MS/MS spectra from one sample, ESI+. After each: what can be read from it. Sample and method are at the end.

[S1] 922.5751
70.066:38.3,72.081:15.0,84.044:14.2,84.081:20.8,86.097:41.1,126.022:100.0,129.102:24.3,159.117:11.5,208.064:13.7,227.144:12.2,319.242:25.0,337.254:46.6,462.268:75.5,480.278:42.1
By mass alone: 159.117 C12H15+, 86.097 C5H12N+, 84.081 C5H10N+, 84.044 C4H6NO+, 72.081 C4H10N+, 70.066 C4H8N+. Formula: undetermined. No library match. tR 4.5 min.

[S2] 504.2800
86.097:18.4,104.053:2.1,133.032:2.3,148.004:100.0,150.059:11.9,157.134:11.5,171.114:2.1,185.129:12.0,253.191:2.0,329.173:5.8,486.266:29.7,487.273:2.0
By mass alone: 157.134 C8H17N2O+, 86.097 C5H12N+. Formula: undetermined. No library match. tR 4.5 min.

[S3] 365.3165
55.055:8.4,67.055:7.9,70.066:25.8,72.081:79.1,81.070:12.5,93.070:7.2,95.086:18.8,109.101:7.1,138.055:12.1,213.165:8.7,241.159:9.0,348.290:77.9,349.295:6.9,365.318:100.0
A weak lead: FA 18:3;O amide of putrescine, C22H40N2O2, [M+H]+. Confidence 0.84. tR 4.5 min.
Peaks:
  55.055 C4H7+
  67.055 C5H7+
  70.066 C4H8N+
  72.081 C4H10N+
  81.070 C6H9+
  93.070 C7H9+
  95.086 C7H11+
  109.101 C8H13+
  138.055 C7H8NO2+
  348.290 C22H38NO2+ (NH3 lost)
  365.318 C22H41N2O2+ precursor

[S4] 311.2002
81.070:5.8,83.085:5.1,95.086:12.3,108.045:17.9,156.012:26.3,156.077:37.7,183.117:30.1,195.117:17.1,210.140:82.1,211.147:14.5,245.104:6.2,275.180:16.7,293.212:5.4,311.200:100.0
Ion formula probably C21H27O2+. Confidence 0.71. tR 4.5 min.
Structure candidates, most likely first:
  0.30 Nomegestrol, CC(=O)C1(O)CCC2C3C=C(C)C4=CC(=O)CCC4C3CCC21C as [M+H-H2O]+
  0.08 CC12CCC(=O)C=C1CCC1=C2CCC2(C)CC(=O)C3CCC132 as [M+H]+
  0.62 not listed
Peaks:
  81.070 C6H9+
  83.085 C6H11+
  95.086 C7H11+
  183.117 C14H15+
  195.117 C15H15+
  210.140 C16H18+•
  275.180 C21H23+ (2 H2O lost)
  311.200 C21H27O2+ precursor

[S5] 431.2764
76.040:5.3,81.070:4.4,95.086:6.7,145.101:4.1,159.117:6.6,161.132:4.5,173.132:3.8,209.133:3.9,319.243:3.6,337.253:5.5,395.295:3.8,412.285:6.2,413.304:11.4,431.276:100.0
Likely formula C24H40O5 ([M+Na]+, ion C24H40NaO5+). Confidence 0.83. tR 4.5 min.
Structure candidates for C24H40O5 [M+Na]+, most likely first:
  0.11 cholic acid, CC(CCC(=O)O)C1CCC2C3C(O)CC4CC(O)CCC4(C)C3CC(O)C12C
  0.05 CC(C(=O)OCCO)C1CCC2C3C(O)CC4CC(O)CCC4(C)C3CCC12C
  0.04 3alpha,11beta,12beta-Trihydroxy-5beta-cholan-24-oic Acid, CC(CCC(=O)O)C1CCC2C3CCC4CC(O)CCC4(C)C3C(O)C(O)C12C
  0.04 6a,12a-Dihydroxylithocholic acid, CC(CCC(=O)O)C1CCC2C3CC(O)C4CC(O)CCC4(C)C3CC(O)C12C
  0.03 1,3,12-Trihydroxycholan-24-oic acid, CC(CCC(=O)O)C1CCC2C3CCC4CC(O)CC(O)C4(C)C3CC(O)C12C
  0.73 not listed
Peaks:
  81.070 C6H9+
  95.086 C7H11+
  145.101 C11H13+
  159.117 C12H15+
  161.132 C12H17+
  173.132 C13H17+
  209.133 C16H17+
  337.253 C24H33O+ (H7NaO4 lost)
  431.276 C24H40NaO5+ precursor

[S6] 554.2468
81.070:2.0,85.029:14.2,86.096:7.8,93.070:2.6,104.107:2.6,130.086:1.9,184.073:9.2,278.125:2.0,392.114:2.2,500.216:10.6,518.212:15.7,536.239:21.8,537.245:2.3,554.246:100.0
Losses from the precursor: 3 H2O to 500.216. By mass alone: 130.086 C6H12NO2+, 104.107 C5H14NO+, 93.070 C7H9+, 86.096 C5H12N+, 85.029 C4H5O2+, 81.070 C6H9+. Formula: undetermined. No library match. tR 4.6 min.

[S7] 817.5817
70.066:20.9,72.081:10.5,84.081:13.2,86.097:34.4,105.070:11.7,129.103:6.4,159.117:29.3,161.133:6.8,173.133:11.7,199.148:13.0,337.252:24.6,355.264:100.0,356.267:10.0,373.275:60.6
By mass alone: 173.133 C13H17+, 161.133 C12H17+, 159.117 C12H15+, 105.070 C8H9+, 86.097 C5H12N+, 84.081 C5H10N+, 72.081 C4H10N+, 70.066 C4H8N+. Formula: undetermined. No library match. tR 4.6 min.

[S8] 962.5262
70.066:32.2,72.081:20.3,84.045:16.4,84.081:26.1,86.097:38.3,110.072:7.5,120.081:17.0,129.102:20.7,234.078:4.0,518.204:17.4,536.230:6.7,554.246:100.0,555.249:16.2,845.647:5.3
By mass alone: 120.081 C8H10N+, 110.072 C5H8N3+, 86.097 C5H12N+, 84.081 C5H10N+, 84.045 C4H6NO+, 72.081 C4H10N+, 70.066 C4H8N+. Formula: undetermined. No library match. tR 4.6 min.

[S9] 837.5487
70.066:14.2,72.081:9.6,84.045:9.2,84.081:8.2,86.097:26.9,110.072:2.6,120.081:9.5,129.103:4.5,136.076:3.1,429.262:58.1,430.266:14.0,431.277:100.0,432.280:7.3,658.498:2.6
By mass alone: 120.081 C8H10N+, 86.097 C5H12N+, 84.081 C5H10N+, 84.045 C4H6NO+, 72.081 C4H10N+, 70.066 C4H8N+. Formula: undetermined. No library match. tR 4.6 min.

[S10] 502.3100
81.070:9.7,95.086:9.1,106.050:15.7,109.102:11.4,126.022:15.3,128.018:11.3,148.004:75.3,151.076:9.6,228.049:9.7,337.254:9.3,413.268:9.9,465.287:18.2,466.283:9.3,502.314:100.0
By mass alone: 151.076 C9H11O2+, 109.102 C8H13+, 106.050 C3H8NO3+, 95.086 C7H11+, 81.070 C6H9+. Formula: undetermined. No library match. tR 4.6 min.

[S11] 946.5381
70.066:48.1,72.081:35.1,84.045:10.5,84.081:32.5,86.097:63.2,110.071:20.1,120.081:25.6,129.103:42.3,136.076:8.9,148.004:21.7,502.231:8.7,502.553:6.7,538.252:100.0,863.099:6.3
By mass alone: 120.081 C8H10N+, 110.071 C5H8N3+, 86.097 C5H12N+, 84.081 C5H10N+, 84.045 C4H6NO+, 72.081 C4H10N+, 70.066 C4H8N+. Formula: undetermined. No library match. tR 4.6 min.

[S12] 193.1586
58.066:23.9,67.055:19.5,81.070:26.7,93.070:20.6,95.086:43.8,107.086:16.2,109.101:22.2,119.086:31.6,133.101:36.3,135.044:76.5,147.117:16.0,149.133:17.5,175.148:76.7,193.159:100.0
Likely formula C13H20O ([M+H]+, ion C13H21O+). Confidence 0.81. tR 4.6 min.
Peaks:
  67.055 C5H7+
  81.070 C6H9+
  93.070 C7H9+
  95.086 C7H11+ (C6H10O lost)
  107.086 C8H11+ (C5H10O lost)
  109.101 C8H13+ (C5H8O lost)
  119.086 C9H11+ (C4H10O lost)
  133.101 C10H13+ (C3H8O lost)
  147.117 C11H15+ (C2H6O lost)
  149.133 C11H17+ (C2H4O lost)
  175.148 C13H19+ (H2O lost)
  193.159 C13H21O+ precursor

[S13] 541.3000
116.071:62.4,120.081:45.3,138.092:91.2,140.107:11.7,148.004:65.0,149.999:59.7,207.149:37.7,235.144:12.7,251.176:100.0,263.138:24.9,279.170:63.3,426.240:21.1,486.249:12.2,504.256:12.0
Likely formula C29H40N4O6 ([M+H]+, ion C29H41N4O6+). Confidence 0.71. tR 4.6 min.
Peaks:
  116.071 C5H10NO2+
  120.081 C8H10N+
  138.092 C8H12NO+
  140.107 C8H14NO+
  207.149 C12H19N2O+
  235.144 C13H19N2O2+
  251.176 C14H23N2O2+
  263.138 C14H19N2O3+
  279.170 C15H23N2O3+
  426.240 C24H32N3O4+
  486.249 C25H34N4O6+•

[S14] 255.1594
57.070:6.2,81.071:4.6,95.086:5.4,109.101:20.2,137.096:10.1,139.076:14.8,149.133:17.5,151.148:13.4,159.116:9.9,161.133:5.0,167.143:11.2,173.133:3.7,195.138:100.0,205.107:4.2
Likely formula C14H22O4 ([M+H]+, ion C14H23O4+). Confidence 0.87. tR 4.7 min.
Peaks:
  57.070 C4H9+
  81.071 C6H9+
  95.086 C7H11+
  109.101 C8H13+
  137.096 C9H13O+
  139.076 C8H11O2+
  149.133 C11H17+
  151.148 C11H19+
  159.116 C12H15+ (C2H8O4 lost)
  161.133 C12H17+ (C2H6O4 lost)
  167.143 C11H19O+ (C3H4O3 lost)
  195.138 C12H19O2+ (C2H4O2 lost)

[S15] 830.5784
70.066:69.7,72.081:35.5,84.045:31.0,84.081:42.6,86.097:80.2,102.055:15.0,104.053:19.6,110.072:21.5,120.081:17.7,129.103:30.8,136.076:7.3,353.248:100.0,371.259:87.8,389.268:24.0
[2M+NH4]+ of C24H38O5; best candidate, uncertain: 7-Ketodeoxycholic acid, CC(CCC(=O)O)C1CCC2C3C(=O)CC4CC(O)CCC4(C)C3CC(O)C12C. Likely class: Steroids and steroid derivatives. This ion alone may not settle the call. Confidence 0.59. tR 4.7 min.
Peaks:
  70.066 C4H8N+
  72.081 C4H10N+
  84.045 C4H6NO+
  84.081 C5H10N+
  86.097 C5H12N+
  102.055 C4H8NO2+
  120.081 C8H10N+
  136.076 C8H10NO+
  353.248 C24H33O2+
  371.259 C24H35O3+
  389.268 C24H37O4+

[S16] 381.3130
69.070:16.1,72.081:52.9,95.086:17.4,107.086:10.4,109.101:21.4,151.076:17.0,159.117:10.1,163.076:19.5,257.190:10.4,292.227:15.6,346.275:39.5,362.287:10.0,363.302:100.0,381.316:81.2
Losses from the precursor: H2O to 363.302. By mass alone: 159.117 C12H15+, 109.101 C8H13+, 107.086 C8H11+, 95.086 C7H11+, 72.081 C4H10N+, 69.070 C5H9+. Formula: undetermined. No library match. tR 4.7 min.

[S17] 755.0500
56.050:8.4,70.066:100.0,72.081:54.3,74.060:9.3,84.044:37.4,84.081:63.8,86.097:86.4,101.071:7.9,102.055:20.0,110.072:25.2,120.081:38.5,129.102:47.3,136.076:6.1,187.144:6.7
By mass alone: 136.076 C8H10NO+, 120.081 C8H10N+, 102.055 C4H8NO2+, 101.071 C4H9N2O+, 86.097 C5H12N+, 84.081 C5H10N+, 84.044 C4H6NO+, 74.060 C3H8NO+, 72.081 C4H10N+, 70.066 C4H8N+, 56.050 C3H6N+. Formula: undetermined. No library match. tR 4.7 min.

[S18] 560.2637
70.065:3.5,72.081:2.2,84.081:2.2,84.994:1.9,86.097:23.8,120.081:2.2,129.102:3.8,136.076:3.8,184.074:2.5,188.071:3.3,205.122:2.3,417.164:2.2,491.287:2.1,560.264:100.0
By mass alone: 136.076 C8H10NO+, 120.081 C8H10N+, 86.097 C5H12N+, 84.081 C5H10N+, 72.081 C4H10N+, 70.065 C4H8N+. Formula: undetermined. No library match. tR 4.7 min.

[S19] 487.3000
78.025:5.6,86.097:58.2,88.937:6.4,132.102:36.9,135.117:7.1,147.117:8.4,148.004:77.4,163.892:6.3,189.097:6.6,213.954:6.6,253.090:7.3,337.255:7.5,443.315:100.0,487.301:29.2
By mass alone: 147.117 C11H15+, 135.117 C10H15+, 132.102 C6H14NO2+, 86.097 C5H12N+. Formula: undetermined. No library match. tR 4.7 min.

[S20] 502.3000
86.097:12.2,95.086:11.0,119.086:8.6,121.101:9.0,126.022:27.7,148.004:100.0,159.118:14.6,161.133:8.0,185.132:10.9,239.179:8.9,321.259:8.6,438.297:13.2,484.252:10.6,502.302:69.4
By mass alone: 161.133 C12H17+, 159.118 C12H15+, 121.101 C9H13+, 119.086 C9H11+, 95.086 C7H11+, 86.097 C5H12N+. Formula: undetermined. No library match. tR 4.8 min.

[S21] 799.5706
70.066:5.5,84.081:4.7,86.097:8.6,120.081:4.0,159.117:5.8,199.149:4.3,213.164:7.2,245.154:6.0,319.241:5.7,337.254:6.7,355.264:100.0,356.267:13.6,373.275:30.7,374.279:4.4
Ion formula probably C48H79O9+. This ion alone may not settle the call. Confidence 0.81. tR 4.8 min.
Peaks:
  159.117 C12H15+
  199.149 C15H19+
  213.164 C16H21+
  245.154 C16H21O2+
  337.254 C24H33O+
  355.264 C24H35O2+
  373.275 C24H37O3+

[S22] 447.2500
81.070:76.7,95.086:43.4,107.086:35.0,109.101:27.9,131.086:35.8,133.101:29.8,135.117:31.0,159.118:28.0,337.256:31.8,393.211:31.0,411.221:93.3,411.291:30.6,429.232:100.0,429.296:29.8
By mass alone: 159.118 C12H15+, 135.117 C10H15+, 133.101 C10H13+, 131.086 C10H11+, 109.101 C8H13+, 107.086 C8H11+, 95.086 C7H11+, 81.070 C6H9+. Formula: undetermined. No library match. tR 4.8 min.

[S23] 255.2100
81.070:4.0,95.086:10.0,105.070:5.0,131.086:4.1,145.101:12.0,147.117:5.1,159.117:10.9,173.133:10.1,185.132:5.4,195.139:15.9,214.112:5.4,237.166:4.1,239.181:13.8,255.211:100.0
Ion formula probably C19H27+. Confidence 0.79. tR 4.8 min.
Peaks:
  81.070 C6H9+
  95.086 C7H11+
  105.070 C8H9+
  131.086 C10H11+
  145.101 C11H13+
  147.117 C11H15+
  159.117 C12H15+ (C7H12 lost)
  173.133 C13H17+ (C6H10 lost)
  185.132 C14H17+ (C5H10 lost)
  239.181 C18H23+ (CH4 lost)
  255.211 C19H27+ precursor

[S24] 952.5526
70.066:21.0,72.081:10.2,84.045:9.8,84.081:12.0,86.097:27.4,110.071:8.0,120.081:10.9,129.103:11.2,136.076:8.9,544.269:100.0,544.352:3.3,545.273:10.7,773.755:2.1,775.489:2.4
By mass alone: 136.076 C8H10NO+, 120.081 C8H10N+, 110.071 C5H8N3+, 86.097 C5H12N+, 84.081 C5H10N+, 84.045 C4H6NO+, 72.081 C4H10N+, 70.066 C4H8N+. Formula: undetermined. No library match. tR 4.8 min.

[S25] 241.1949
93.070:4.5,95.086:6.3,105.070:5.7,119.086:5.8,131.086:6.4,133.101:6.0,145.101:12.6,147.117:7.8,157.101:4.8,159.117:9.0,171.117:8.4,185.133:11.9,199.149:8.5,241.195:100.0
Likely formula C18H28O2 ([M+H-2H2O]+, ion C18H25+). Confidence 0.81. tR 4.8 min.
Structure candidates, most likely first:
  0.26 19 norandrosterone, CC12CCC3C4CCC(O)CC4CCC3C1CCC2=O as [M+H-2H2O]+
  0.08 CC1=C2CCC3C4=C(CCC3C2CC1)CC(O)CC4 as [M+H-H2O]+
  0.03 CC12CCC3C4=C(CCCC4)CCC3C1CCC2=O as [M+H-H2O]+
  0.63 not listed
Peaks:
  93.070 C7H9+
  95.086 C7H11+
  105.070 C8H9+
  119.086 C9H11+
  131.086 C10H11+
  133.101 C10H13+
  145.101 C11H13+ (C7H12 lost)
  147.117 C11H15+ (C7H10 lost)
  157.101 C12H13+ (C6H12 lost)
  159.117 C12H15+ (C6H10 lost)
  171.117 C13H15+ (C5H10 lost)
  185.133 C14H17+ (C4H8 lost)
  199.149 C15H19+ (C3H6 lost)
  241.195 C18H25+ precursor

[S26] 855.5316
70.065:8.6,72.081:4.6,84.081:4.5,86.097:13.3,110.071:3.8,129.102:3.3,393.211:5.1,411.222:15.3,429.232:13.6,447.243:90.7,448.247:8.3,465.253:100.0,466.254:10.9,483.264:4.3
By mass alone: 86.097 C5H12N+, 70.065 C4H8N+. Formula: undetermined. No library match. tR 4.8 min.

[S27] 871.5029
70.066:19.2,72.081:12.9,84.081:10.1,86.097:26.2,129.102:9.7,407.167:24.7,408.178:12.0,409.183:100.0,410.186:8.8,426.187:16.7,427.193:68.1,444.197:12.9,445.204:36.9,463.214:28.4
By mass alone: 86.097 C5H12N+, 84.081 C5H10N+, 72.081 C4H10N+, 70.066 C4H8N+. Formula: undetermined. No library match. tR 4.8 min.

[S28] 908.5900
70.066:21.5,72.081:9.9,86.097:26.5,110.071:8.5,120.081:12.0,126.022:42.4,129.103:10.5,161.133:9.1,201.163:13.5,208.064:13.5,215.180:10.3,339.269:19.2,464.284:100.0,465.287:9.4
By mass alone: 161.133 C12H17+, 120.081 C8H10N+, 110.071 C5H8N3+, 86.097 C5H12N+, 72.081 C4H10N+, 70.066 C4H8N+. Formula: undetermined. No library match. tR 4.8 min.

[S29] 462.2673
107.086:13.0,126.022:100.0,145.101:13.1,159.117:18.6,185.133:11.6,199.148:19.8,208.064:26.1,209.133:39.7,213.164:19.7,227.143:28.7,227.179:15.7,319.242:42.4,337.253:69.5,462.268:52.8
Ion formula probably C26H40NO4S+. Confidence 0.64. tR 4.8 min.
Peaks:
  107.086 C8H11+
  126.022 C2H8NO3S+
  145.101 C11H13+
  159.117 C12H15+
  185.133 C14H17+
  199.148 C15H19+
  208.064 C7H14NO4S+
  209.133 C16H17+
  213.164 C16H21+
  227.143 C16H19O+
  227.179 C17H23+
  319.242 C24H31+
  337.253 C24H33O+
  462.268 C26H40NO4S+ precursor

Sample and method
Organism: Mus musculus
Acquired on: Q Exactive
Method: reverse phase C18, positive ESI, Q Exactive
Material: jejunum
Extract: methanol-water (1:1)
Dataset: ABX 3D Mouse Plates 1-16
Keywords: 3DMouse
